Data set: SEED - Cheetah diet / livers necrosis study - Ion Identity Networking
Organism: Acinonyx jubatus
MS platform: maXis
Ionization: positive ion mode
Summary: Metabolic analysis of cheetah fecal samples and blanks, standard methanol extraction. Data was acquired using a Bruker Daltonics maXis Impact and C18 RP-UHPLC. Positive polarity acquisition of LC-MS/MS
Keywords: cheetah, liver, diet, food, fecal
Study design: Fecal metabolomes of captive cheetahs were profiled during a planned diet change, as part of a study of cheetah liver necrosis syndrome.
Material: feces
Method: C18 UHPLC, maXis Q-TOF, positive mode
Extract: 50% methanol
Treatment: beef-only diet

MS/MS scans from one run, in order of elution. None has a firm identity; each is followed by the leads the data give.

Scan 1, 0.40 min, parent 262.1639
84.0807; 15.5 [C5H10N+ (C7H14O5 lost)]
85.0285; 100.0 [C4H5O2+ (C8H19NO3 lost)]
86.0959; 7.4 [C5H12N+ (C7H12O5 lost)]
100.0217; 15.5
120.0822; 14.1
122.0700; 9.2
127.0510; 7.7
128.0513; 11.4
130.0853; 11.1 [C6H12NO2+ (C6H12O3 lost)]
136.0755; 10.5 [C8H10NO+ (C4H14O4 lost)]
144.1038; 11.6
145.0495; 11.2 [C6H9O4+ (C6H15NO lost)]
200.1283; 20.0 [C10H18NO3+ (C2H6O2 lost)]
262.1645; 30.6 [precursor]
Call: C12H24NO5+; most likely C12H23NO5 as [M+H]+. No structure assigned. A better scan would help confirm this. Estimated probability 0.78.

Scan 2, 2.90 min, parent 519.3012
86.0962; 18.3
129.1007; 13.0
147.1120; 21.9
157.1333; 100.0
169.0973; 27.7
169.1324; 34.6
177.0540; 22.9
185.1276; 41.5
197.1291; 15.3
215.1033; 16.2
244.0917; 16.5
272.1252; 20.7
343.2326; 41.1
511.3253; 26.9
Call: Low-mass fragments fit 157.1333 C8H17N2O+, 147.1120 C6H15N2O2+, 86.0962 C5H12N+. No confident formula. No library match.

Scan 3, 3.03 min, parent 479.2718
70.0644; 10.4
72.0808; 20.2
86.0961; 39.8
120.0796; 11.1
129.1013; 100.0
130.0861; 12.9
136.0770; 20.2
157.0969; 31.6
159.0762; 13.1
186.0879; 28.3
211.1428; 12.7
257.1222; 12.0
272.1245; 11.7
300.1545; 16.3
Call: Low-mass fragments fit 159.0762 C6H11N2O3+, 157.0969 C7H13N2O2+, 130.0861 C6H12NO2+, 86.0961 C5H12N+, 72.0808 C4H10N+, 70.0644 C4H8N+. No confident formula. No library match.

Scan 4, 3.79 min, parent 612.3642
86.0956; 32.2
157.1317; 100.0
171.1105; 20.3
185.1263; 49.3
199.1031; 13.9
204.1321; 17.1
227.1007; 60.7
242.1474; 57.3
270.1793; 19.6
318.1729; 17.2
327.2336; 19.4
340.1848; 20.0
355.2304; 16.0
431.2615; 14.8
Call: Low-mass fragments fit 86.0956 C5H12N+. No confident formula. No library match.

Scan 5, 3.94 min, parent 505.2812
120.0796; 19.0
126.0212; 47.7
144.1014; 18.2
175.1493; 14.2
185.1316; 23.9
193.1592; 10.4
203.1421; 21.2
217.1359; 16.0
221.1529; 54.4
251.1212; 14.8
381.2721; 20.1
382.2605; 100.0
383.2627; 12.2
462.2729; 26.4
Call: Precursor loses HNCO to 462.2729. Low-mass fragments fit 144.1014 C7H14NO2+. No confident formula. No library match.

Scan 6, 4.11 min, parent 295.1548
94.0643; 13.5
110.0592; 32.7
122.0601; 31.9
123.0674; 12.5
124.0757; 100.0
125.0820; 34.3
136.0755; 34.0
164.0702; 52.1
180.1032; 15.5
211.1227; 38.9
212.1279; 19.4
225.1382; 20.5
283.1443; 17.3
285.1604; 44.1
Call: Low-mass fragments fit 136.0755 C8H10NO+, 124.0757 C7H10NO+, 122.0601 C7H8NO+, 94.0643 C6H8N+. No confident formula. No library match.

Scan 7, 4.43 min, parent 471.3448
85.0285; 14.2 [C4H5O2+]
144.1015; 6.6 [C7H14NO2+]
171.1152; 6.2
180.1044; 8.0
203.1767; 6.2
213.1612; 6.2
249.1838; 28.8 [C16H25O2+]
292.2295; 20.2
310.2374; 48.8 [C18H32NO3+ (C7H15NO3 lost)]
311.2365; 10.1 [C22H31O+ (C3H16N2O5 lost)]
323.2334; 6.1 [C18H31N2O3+ (C7H16O3 lost)]
394.2578; 19.3 [C22H36NO5+ (C3H11NO lost)]
412.2689; 22.6 [C22H38NO6+ (C3H9N lost)]
471.3439; 100.0 [precursor]
Call: Tentative composition C25H47N2O6+. Estimated probability 0.65.

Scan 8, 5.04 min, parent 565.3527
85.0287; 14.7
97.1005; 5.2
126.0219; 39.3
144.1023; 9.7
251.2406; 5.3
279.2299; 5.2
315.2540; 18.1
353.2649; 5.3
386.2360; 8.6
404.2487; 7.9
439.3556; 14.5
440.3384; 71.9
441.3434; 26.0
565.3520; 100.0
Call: C27H53N2O8S+; most likely C27H52N2O8S as [M+H]+. No structure assigned.

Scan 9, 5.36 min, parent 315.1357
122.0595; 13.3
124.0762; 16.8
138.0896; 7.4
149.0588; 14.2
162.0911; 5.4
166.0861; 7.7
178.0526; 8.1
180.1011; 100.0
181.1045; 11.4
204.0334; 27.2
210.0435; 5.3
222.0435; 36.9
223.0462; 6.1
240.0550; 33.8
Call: Low-mass fragments fit 166.0861 C9H12NO2+, 122.0595 C7H8NO+. No confident formula. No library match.
